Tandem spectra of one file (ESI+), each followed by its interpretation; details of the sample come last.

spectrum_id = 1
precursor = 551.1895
549.3760,5
548.3854,12
475.2136,5
371.1616,7 = C25H23O3+ loss of C5H8O7
333.0913,14
193.0843,6 = C11H13O3+
184.0756,5
150.0604,7
149.0586,100 = C9H9O2+
105.0348,10 = C7H5O+
//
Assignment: C30H31O10+; most likely C30H30O10 as [M+H]+. No structure assigned. (p = 0.83). RT 389 s.
Structure candidates for C30H30O10 [M+H]+, most likely first: 19% O=C(OCCOCCOC(=O)c1ccccc1C(=O)OCCOCCOC(=O)c1ccccc1)c1ccccc1 (in silico) | 81% not listed

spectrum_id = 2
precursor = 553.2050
553.2043,100 = C28H34NaO10+ precursor
550.3188,2
365.1325,3 = C20H22NaO5+ loss of C8H12O5
334.1040,3
333.0947,25
233.0758,4
106.0472,5
//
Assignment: C28H34NaO10+; most likely C28H34O10 as [M+Na]+. No structure assigned. This scan alone may not settle the call. (p = 0.70). RT 390 s.
Structure candidates for C28H34O10 [M+Na]+, most likely first: 26% bis[2-(2-benzoyloxyethoxy)ethyl] hexanedioate, O=C(CCCCC(=O)OCCOCCOC(=O)c1ccccc1)OCCOCCOC(=O)c1ccccc1 | 74% not listed

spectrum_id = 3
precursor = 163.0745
106.0357,10
105.0327,100 = C7H5O+ loss of C3H6O
77.0379,27 = C6H5+ loss of C4H6O2
//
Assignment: Ion formula probably C10H11O2+. This scan alone may not settle the call. (p = 0.83). RT 393 s.
Structure candidates, most likely first: 25% Benzoylacetone, CC(=O)CC(=O)c1ccccc1 as [M+H]+ | 4% 2-hydroxypropyl benzoate, CC(O)COC(=O)c1ccccc1 as [M+H-H2O]+ | 3% Allyl benzoate, C=CCOC(=O)c1ccccc1 as [M+H]+ | 68% not listed

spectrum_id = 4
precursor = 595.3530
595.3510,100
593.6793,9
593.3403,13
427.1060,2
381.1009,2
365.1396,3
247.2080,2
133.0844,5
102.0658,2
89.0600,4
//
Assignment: Low-mass fragments fit 89.0600 C4H9O2+. RT 396 s.

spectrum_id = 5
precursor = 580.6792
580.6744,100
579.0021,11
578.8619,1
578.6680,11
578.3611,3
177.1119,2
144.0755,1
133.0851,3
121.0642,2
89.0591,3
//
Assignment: Low-mass fragments fit 89.0591 C4H9O2+. RT 397 s.

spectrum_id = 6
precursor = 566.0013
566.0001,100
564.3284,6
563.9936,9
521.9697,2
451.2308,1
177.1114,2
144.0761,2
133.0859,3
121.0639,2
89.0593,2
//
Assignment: Low-mass fragments fit 89.0593 C4H9O2+. RT 398 s.

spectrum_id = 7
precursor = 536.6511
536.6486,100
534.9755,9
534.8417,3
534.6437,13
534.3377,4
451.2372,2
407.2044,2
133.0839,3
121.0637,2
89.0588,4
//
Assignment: Low-mass fragments fit 89.0588 C4H9O2+. RT 398 s.

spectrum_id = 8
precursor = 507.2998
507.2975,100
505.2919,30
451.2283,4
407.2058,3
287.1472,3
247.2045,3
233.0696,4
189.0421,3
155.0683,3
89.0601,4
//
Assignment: Low-mass fragments fit 89.0601 C4H9O2+. RT 400 s.

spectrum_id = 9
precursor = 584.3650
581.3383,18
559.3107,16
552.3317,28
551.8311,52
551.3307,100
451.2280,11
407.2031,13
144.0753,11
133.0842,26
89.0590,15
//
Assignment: Low-mass fragments fit 144.0753 C5H10N3O2+, 89.0590 C4H9O2+. RT 405 s.

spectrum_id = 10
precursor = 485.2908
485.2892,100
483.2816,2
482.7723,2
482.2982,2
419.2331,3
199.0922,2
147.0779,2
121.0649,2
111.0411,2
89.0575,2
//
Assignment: Ion formula probably C22H46O9P+. This scan alone may not settle the call. RT 407 s.

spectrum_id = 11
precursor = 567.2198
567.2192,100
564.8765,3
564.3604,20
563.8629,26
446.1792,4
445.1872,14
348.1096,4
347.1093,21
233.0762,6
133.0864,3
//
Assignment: Ion formula probably C29H36NaO10+. This scan alone may not settle the call. RT 410 s.

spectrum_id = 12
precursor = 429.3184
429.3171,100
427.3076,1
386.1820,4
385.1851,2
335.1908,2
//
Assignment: Ion formula probably C22H46NaO6+. This scan alone may not settle the call. RT 411 s.

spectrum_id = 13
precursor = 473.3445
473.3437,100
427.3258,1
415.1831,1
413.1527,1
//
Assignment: Ion formula probably C24H50NaO7+. This scan alone may not settle the call. RT 413 s.

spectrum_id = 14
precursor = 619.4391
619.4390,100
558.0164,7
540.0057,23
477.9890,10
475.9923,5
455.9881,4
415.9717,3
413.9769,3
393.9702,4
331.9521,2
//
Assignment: Composition C31H64NaO10+; not identified further. This ion alone may not settle the call. RT 419 s.

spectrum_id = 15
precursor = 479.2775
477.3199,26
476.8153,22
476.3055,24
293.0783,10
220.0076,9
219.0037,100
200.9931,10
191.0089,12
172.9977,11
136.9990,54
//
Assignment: Formula candidates: C23H44O8P+ (67% of fragment height). RT 431 s.

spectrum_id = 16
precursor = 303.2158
145.0847,26 = C7H13O3+ loss of C9H18O2
117.0190,4 = C4H5O4+ loss of C12H26O
90.0255,5
89.0228,100 = C3H5O3+
71.0115,30 = C3H3O2+
//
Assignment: Tentatively dibutyl 2-butoxybutanedioate, CCCCOC(=O)CC(OCCCC)C(=O)OCCCC (C16H30O5, [M+H]+). (p = 0.59). RT 432 s.
Structure candidates for C16H30O5 [M+H]+, most likely first: 59% dibutyl 2-butoxybutanedioate, CCCCOC(=O)CC(OCCCC)C(=O)OCCCC | 9% bis(2-methylpropyl) 2-(2-methylpropoxy)butanedioate, CC(C)COC(=O)CC(OCC(C)C)C(=O)OCC(C)C | 32% not listed

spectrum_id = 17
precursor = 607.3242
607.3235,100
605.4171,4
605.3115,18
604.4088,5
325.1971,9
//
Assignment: Ion formula probably C34H48NaO8+. This scan alone may not settle the call. RT 433 s.

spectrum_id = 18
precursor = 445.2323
445.2317,100 = C20H39NaO7P+ precursor
443.3342,94
390.1733,9
389.1697,41 = C16H31NaO7P+ loss of C4H8
343.1641,10
333.1069,21 = C12H23NaO7P+ loss of C8H16
315.0961,36 = C12H21NaO6P+ loss of C8H18O
287.1012,8 = C11H21NaO5P+ loss of C9H18O2
259.0331,31 = C8H13NaO6P+ loss of C12H26O
179.0665,31 = C8H12NaO3+
//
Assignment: Ion formula probably C20H39NaO7P+. (p = 0.90). RT 434 s.

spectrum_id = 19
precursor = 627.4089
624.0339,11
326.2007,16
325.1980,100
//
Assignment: Ion formula probably C32H60NaO10+. (p = 0.87). RT 434 s.

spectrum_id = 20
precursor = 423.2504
237.0509,4 = C8H14O6P+ loss of C12H26O
181.9919,5
180.9883,100 = C4H6O6P+
162.9778,36 = C4H4O5P+
152.9935,17 = C3H6O5P+
134.9829,27 = C3H4O4P+
//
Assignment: Tentatively dibutyl 2-dibutoxyphosphorylbutanedioate, CCCCOC(=O)CC(C(=O)OCCCC)P(=O)(OCCCC)OCCCC (C20H39O7P, [M+H]+). (p = 0.64). RT 434 s.
Structure candidates for C20H39O7P [M+H]+, most likely first: 64% dibutyl 2-dibutoxyphosphorylbutanedioate, CCCCOC(=O)CC(C(=O)OCCCC)P(=O)(OCCCC)OCCCC | 36% not listed

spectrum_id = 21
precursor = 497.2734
497.2701,100 = C24H42NaO9+ precursor
441.2106,16 = C20H34NaO9+ loss of C4H8
367.1361,7 = C16H24NaO8+ loss of C8H18O
295.1544,4
//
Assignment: C24H42NaO9+; most likely C24H42O9 as [M+Na]+. No structure assigned. This ion alone may not settle the call. (p = 0.78). RT 447 s.

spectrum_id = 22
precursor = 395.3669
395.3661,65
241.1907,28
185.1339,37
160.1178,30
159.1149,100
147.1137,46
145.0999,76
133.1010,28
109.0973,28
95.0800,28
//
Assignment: Ion formula probably C29H47+. RT 450 s.

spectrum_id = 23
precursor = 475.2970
473.3573,6
472.3386,5
419.2319,5 = C24H36O4P+ loss of C4H8
364.1726,31
363.1715,72 = C20H28O4P+ loss of C8H16
308.1089,12
307.1084,79 = C16H20O4P+ loss of C12H24
252.0475,26
251.0464,100 = C12H12O4P+
//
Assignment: Tentatively bis(2,4-ditert-butylphenyl) hydrogen phosphate, CC(C)(C)c1ccc(OP(=O)(O)Oc2ccc(C(C)(C)C)cc2C(C)(C)C)c(C(C)(C)C)c1 (C28H43O4P, [M+H]+). Likely class: Organic phosphoric acids and derivatives. (p = 0.56). RT 468 s.
Structure candidates for C28H43O4P [M+H]+, most likely first: 56% bis(2,4-ditert-butylphenyl) hydrogen phosphate, CC(C)(C)c1ccc(OP(=O)(O)Oc2ccc(C(C)(C)C)cc2C(C)(C)C)c(C(C)(C)C)c1 | 44% not listed

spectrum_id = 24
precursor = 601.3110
601.3120,100 = C28H51NaO10P+ precursor
546.2551,5
545.2494,16 = C24H43NaO10P+ loss of C4H8
527.2388,16 = C24H41NaO9P+ loss of C4H10O
499.2443,11
471.1743,9 = C20H33NaO9P+ loss of C8H18O
316.0999,6
315.0965,42
259.0329,16
179.0674,12 = C8H12NaO3+
//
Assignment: C28H51NaO10P+; most likely C28H51O10P as [M+Na]+. No structure assigned. (p = 0.85). RT 480 s.

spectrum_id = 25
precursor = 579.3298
319.0587,15
263.9971,9
262.9944,100 = C8H8O8P+
244.9835,26 = C8H6O7P+
237.0513,11 = C8H14O6P+
234.9994,21 = C7H8O7P+
219.0061,7
216.9882,17 = C7H6O6P+
180.9886,55 = C4H6O6P+
162.9791,11 = C4H4O5P+
//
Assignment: Ion formula probably C28H52O10P+. (p = 0.67). RT 480 s.

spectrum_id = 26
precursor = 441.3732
441.3735,100 = C30H49O2+ precursor
287.2371,6 = C20H31O+ loss of C10H18O
247.2034,3 = C17H27O+ loss of C13H22O
235.1687,5 = C15H23O2+
233.1912,4 = C16H25O+
189.1618,5
149.0952,5 = C10H13O+
135.1166,11 = C10H15+
135.0796,5 = C9H11O+
95.0847,3 = C7H11+
//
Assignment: [M+H]+ of C30H48O2, probably 11-oxo-alpha-amyrin, CC1CCC2(C)CCC3(C)C(=CC(=O)C4C5(C)CCC(O)C(C)(C)C5CCC43C)C2C1C. (p = 0.70). RT 520 s.
Structure candidates for C30H48O2 [M+H]+, most likely first: 70% 11-oxo-alpha-amyrin, CC1CCC2(C)CCC3(C)C(=CC(=O)C4C5(C)CCC(O)C(C)(C)C5CCC43C)C2C1C | 16% 11-oxo-beta-amyrin, CC1(C)CCC2(C)CCC3(C)C(=CC(=O)C4C5(C)CCC(O)C(C)(C)C5CCC43C)C2C1 | 14% not listed

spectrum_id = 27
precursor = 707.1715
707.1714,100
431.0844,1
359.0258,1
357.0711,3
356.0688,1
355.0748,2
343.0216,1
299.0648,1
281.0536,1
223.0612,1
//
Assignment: Formula candidates: C28H35O21+ (96% of fragment height). RT 559 s.

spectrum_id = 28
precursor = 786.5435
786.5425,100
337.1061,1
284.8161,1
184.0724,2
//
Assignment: Ion formula probably C44H78NNaO7P+. This ion alone may not settle the call. (p = 0.79). RT 563 s.

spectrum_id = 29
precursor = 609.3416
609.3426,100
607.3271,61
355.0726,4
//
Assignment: Ion formula probably C34H50NaO8+. This scan alone may not settle the call. RT 598 s.

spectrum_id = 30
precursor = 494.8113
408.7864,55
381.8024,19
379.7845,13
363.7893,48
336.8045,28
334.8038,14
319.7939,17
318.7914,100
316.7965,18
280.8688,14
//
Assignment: Likely inorganic or metal-containing ion. (p = 0.80). RT 599 s.

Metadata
Organism or sample type: Homo sapiens
Mass spectrometer: maXis
Clinical group: pregnant
Method: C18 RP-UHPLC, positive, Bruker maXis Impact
Material: vaginal swab
Treatment: before probiotic supplement
Project: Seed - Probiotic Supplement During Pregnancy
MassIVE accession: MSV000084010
